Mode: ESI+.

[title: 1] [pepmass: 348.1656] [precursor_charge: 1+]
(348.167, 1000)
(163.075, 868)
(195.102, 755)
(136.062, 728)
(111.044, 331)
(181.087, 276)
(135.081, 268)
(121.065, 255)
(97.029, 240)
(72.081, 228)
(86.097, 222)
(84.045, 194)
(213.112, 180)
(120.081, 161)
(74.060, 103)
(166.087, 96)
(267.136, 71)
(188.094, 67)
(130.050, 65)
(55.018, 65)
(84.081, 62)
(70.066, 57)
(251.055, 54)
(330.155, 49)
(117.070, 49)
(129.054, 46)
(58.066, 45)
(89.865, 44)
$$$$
Fragments with one fitting formula: 135.081 C9H11O+, 130.050 C5H8NO3+, 121.065 C8H9O+, 120.081 C8H10N+, 117.070 C9H9+, 97.029 C5H5O2+, 86.097 C5H12N+, 84.081 C5H10N+, 84.045 C4H6NO+, 74.060 C3H8NO+, 72.081 C4H10N+, 70.066 C4H8N+, 58.066 C3H8N+, 55.018 C3H3O+. No confident formula. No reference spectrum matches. Retention 1.5 min.

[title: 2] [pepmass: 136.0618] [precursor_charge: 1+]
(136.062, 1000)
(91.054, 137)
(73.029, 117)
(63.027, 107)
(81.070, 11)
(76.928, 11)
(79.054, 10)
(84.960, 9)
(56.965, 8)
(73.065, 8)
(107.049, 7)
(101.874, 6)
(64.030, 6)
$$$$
Tentative composition C5H6N5+. Retention 1.4 min.

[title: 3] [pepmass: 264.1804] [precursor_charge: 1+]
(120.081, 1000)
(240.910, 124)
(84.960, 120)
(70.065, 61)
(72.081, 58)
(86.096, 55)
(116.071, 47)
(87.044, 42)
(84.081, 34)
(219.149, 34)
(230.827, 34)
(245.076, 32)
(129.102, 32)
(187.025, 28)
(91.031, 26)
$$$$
Tentative composition C12H26NO5+. This ion alone may not settle the call. Retention 1.4 min.
Peak formulas, by exact mass: 120.081: C8H10N+; 116.071: C5H10NO2+; 87.044: C4H7O2+; 86.096: C5H12N+; 72.081: C4H10N+; 70.065: C4H8N+

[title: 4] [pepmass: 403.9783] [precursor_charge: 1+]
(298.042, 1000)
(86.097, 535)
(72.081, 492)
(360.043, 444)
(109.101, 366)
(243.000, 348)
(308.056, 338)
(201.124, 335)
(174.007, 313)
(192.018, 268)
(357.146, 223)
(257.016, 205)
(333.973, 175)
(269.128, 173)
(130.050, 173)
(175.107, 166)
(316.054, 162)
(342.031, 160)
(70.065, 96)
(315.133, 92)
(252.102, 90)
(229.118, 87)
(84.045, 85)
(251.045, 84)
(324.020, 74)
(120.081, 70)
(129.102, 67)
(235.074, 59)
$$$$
Fragments with one fitting formula: 130.050 C5H8NO3+, 129.102 C6H13N2O+, 120.081 C8H10N+, 109.101 C8H13+, 86.097 C5H12N+, 84.045 C4H6NO+, 72.081 C4H10N+, 70.065 C4H8N+. No confident formula. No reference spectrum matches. Retention 1.6 min.

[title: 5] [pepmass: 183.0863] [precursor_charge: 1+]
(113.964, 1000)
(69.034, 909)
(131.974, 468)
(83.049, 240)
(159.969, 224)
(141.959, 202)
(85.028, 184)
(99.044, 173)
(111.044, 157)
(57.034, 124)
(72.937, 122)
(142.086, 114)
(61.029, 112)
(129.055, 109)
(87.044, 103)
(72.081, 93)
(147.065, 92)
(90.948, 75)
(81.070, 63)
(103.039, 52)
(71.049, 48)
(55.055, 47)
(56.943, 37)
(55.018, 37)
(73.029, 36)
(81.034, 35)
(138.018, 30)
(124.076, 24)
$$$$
Ion C6H15O6+, likely [M+H]+ of C6H14O6; structure open. Much of the strong signal is not assigned to this ion. Retention 1.5 min.

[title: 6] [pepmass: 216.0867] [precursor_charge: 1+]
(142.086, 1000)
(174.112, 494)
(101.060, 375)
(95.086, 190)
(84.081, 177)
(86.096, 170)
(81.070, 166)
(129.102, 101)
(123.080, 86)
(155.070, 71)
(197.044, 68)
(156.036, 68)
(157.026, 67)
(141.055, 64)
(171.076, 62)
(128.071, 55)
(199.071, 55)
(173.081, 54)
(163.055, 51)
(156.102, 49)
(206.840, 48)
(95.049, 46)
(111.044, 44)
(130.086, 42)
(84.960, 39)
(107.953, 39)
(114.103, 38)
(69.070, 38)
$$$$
Tentative composition C9H14NO5+. Retention 1.5 min.
Peak formulas, by exact mass: 173.081: C8H13O4+; 155.070: C8H11O3+; 142.086: C7H12NO2+; 141.055: C7H9O3+; 130.086: C6H12NO2+; 128.071: C6H10NO2+; 123.080: C8H11O+; 111.044: C6H7O2+; 101.060: C5H9O2+; 95.086: C7H11+; 95.049: C6H7O+; 86.096: C5H12N+; 84.081: C5H10N+; 81.070: C6H9+

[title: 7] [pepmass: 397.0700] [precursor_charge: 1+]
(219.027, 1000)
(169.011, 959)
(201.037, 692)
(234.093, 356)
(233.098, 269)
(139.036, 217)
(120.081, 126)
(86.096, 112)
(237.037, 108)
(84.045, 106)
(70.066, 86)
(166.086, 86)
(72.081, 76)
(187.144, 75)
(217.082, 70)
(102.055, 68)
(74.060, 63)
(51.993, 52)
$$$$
Fragments with one fitting formula: 120.081 C8H10N+, 102.055 C4H8NO2+, 86.096 C5H12N+, 84.045 C4H6NO+, 74.060 C3H8NO+, 72.081 C4H10N+, 70.066 C4H8N+. No confident formula. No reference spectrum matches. Retention 1.5 min.

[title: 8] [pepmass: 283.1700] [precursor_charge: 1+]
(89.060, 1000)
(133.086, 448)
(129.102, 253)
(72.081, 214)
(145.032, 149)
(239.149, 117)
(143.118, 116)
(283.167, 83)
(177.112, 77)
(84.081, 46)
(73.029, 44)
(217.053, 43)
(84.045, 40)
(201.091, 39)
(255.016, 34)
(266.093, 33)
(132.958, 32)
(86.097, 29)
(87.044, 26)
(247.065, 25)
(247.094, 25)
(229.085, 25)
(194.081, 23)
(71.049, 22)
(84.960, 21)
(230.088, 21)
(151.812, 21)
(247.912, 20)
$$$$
Fragments with one fitting formula: 89.060 C4H9O2+, 72.081 C4H10N+. No confident formula. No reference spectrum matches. Retention 1.5 min.

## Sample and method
Source given for the study: environmental samples
Instrument: Q Exactive
Preparation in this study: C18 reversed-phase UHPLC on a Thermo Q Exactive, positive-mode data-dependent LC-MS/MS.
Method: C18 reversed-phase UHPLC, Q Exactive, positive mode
Project: EMP 500 Metabolomics
MassIVE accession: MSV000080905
